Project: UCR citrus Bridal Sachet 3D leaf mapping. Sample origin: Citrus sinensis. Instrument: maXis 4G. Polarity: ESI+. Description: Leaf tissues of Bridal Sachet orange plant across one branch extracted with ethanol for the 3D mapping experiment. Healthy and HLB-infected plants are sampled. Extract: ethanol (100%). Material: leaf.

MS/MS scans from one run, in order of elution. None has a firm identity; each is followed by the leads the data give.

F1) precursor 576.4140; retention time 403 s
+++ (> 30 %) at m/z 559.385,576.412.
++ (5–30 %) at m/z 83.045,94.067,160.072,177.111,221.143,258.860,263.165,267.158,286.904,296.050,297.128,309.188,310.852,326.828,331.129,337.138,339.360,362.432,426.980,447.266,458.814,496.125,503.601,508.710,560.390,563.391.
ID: Composition C30H58NO9+; not identified further. A better scan would help confirm this.

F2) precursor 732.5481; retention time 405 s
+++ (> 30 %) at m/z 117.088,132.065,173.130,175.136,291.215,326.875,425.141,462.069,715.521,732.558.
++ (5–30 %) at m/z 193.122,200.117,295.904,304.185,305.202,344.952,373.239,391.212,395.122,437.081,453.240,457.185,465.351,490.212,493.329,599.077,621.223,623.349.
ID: Losses from the precursor: NH3 to 715.521. Small ions: 132.065 C5H10NO3+.

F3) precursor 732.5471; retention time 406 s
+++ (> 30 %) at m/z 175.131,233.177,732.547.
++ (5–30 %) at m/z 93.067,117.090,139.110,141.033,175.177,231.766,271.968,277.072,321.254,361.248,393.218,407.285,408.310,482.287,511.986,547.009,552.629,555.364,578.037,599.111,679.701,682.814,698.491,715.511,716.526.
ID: Ion formula probably C36H78NO13+. This ion alone may not settle the call.

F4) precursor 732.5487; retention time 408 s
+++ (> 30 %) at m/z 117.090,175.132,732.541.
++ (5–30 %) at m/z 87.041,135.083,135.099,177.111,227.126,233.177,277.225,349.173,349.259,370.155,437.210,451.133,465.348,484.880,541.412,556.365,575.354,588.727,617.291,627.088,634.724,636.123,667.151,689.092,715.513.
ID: Ion formula probably C36H78NO13+. This ion alone may not settle the call.

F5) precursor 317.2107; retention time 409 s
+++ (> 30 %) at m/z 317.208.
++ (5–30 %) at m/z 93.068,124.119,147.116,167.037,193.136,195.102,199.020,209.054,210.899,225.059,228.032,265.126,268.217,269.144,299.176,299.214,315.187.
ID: Ion formula probably C20H29O3+. A better scan would help confirm this.

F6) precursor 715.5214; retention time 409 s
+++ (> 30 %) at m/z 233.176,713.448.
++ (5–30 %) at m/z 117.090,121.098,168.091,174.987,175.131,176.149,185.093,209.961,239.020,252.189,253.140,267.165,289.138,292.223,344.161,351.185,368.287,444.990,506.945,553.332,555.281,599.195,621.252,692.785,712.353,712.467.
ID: Ion formula probably C36H75O13+.

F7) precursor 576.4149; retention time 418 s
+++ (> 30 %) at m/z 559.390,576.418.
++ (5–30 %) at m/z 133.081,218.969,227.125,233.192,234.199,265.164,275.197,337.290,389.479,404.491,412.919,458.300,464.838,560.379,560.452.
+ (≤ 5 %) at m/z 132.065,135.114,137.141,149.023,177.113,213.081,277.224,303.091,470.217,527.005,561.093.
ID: Losses from the precursor: NH3 to 559.390. Small ions: 132.065 C5H10NO3+.

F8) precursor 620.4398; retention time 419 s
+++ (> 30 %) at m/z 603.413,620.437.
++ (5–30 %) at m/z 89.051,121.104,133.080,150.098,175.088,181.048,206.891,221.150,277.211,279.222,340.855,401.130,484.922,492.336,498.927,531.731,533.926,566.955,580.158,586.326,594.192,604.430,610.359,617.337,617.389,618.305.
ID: Composition C32H62NO10+; not identified further. A better scan would help confirm this. Much of the strong signal is not assigned to this ion.
